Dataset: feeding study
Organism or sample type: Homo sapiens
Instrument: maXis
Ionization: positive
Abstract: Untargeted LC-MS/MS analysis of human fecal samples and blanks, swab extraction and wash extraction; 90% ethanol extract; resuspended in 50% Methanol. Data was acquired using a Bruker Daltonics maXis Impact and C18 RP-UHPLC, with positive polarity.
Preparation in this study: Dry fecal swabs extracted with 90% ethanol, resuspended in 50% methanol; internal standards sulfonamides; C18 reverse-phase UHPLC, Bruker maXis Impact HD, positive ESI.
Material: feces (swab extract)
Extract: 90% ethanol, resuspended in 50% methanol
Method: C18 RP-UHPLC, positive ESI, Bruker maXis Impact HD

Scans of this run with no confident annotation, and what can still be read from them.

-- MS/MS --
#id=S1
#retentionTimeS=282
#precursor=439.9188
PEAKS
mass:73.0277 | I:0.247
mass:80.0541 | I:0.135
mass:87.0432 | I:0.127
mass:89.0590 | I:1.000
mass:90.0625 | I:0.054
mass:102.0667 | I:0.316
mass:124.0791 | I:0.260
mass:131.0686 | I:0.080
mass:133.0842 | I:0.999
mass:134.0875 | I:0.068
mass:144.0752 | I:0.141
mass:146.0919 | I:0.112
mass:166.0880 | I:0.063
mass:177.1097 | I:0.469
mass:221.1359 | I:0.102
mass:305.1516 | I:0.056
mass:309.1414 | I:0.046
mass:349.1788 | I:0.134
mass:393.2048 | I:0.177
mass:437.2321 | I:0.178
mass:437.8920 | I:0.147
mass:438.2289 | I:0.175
By mass alone: 166.0880 C9H12NO2+, 146.0919 C5H12N3O2+, 89.0590 C4H9O2+, 87.0432 C4H7O2+, 73.0277 C3H5O2+. Possible markers: 89.0590 (polyethylene glycol unit).

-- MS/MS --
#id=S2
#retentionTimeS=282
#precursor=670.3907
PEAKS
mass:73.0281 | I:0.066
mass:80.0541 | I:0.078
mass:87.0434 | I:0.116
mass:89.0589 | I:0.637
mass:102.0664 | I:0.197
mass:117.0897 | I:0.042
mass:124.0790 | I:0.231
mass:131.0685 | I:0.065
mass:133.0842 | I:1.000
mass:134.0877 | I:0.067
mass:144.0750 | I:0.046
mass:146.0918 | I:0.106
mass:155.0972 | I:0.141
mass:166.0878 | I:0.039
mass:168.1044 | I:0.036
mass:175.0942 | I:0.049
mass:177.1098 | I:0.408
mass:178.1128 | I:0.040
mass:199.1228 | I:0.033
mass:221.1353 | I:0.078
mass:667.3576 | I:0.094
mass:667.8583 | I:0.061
By mass alone: 146.0918 C5H12N3O2+, 89.0589 C4H9O2+, 87.0434 C4H7O2+, 73.0281 C3H5O2+. Possible markers: 89.0589 (polyethylene glycol unit).

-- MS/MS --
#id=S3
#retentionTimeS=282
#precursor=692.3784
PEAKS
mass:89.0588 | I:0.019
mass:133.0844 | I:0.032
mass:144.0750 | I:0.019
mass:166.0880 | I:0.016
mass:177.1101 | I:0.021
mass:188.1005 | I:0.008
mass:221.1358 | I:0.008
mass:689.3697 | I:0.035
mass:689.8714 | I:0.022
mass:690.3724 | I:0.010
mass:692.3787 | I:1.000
By mass alone: 166.0880 C9H12NO2+, 89.0588 C4H9O2+. Possible markers: 89.0588 (polyethylene glycol unit).

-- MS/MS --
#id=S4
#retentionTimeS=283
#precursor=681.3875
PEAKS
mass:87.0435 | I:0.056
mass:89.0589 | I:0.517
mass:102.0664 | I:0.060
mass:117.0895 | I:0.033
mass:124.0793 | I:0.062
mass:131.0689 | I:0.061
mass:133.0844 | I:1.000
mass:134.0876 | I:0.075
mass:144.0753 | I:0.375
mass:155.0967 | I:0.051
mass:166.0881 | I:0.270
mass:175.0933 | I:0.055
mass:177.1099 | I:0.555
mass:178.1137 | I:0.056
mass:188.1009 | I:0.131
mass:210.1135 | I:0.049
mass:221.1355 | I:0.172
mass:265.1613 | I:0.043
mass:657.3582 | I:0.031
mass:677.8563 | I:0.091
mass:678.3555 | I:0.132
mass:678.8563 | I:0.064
By mass alone: 89.0589 C4H9O2+, 87.0435 C4H7O2+. Possible markers: 89.0589 (polyethylene glycol unit).

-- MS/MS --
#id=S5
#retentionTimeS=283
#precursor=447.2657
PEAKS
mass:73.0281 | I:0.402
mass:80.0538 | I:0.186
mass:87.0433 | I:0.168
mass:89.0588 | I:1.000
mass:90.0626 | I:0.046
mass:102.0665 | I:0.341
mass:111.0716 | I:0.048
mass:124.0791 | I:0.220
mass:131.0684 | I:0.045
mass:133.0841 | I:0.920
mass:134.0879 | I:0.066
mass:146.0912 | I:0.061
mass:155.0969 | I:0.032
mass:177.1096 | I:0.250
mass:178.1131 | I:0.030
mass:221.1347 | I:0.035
By mass alone: 89.0588 C4H9O2+, 87.0433 C4H7O2+, 73.0281 C3H5O2+. Possible markers: 89.0588 (polyethylene glycol unit).

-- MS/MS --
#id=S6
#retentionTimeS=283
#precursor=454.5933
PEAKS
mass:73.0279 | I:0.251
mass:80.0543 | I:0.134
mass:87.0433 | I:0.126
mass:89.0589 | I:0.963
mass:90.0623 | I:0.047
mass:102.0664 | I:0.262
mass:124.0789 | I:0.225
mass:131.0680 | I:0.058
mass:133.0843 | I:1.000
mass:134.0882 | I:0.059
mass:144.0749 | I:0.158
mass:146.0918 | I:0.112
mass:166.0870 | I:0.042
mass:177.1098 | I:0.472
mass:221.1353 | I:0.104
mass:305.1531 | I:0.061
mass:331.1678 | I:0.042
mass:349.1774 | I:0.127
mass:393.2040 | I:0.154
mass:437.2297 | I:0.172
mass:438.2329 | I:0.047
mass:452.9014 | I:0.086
By mass alone: 146.0918 C5H12N3O2+, 89.0589 C4H9O2+, 87.0433 C4H7O2+, 73.0279 C3H5O2+. Possible markers: 89.0589 (polyethylene glycol unit).

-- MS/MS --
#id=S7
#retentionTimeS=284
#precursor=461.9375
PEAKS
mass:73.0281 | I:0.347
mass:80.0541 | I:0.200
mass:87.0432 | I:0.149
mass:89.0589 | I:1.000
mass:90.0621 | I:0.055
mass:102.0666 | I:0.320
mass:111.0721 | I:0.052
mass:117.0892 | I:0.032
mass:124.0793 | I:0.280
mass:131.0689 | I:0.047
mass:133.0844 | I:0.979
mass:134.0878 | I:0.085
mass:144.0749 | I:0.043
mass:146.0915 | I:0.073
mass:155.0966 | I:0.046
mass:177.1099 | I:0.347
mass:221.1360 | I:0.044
By mass alone: 89.0589 C4H9O2+, 87.0432 C4H7O2+, 73.0281 C3H5O2+. Possible markers: 89.0589 (polyethylene glycol unit).

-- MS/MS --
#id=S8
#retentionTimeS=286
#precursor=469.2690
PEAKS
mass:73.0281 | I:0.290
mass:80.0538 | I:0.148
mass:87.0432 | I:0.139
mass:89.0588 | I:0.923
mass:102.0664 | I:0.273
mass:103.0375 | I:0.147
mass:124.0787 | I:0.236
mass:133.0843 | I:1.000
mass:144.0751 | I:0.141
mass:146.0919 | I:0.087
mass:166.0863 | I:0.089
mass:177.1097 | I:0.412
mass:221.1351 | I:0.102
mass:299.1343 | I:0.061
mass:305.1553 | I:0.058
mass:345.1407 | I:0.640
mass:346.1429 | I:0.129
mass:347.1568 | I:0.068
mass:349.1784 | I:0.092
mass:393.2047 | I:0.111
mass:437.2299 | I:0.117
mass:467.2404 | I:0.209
By mass alone: 146.0919 C5H12N3O2+, 89.0588 C4H9O2+, 87.0432 C4H7O2+, 73.0281 C3H5O2+. Possible markers: 89.0588 (polyethylene glycol unit).
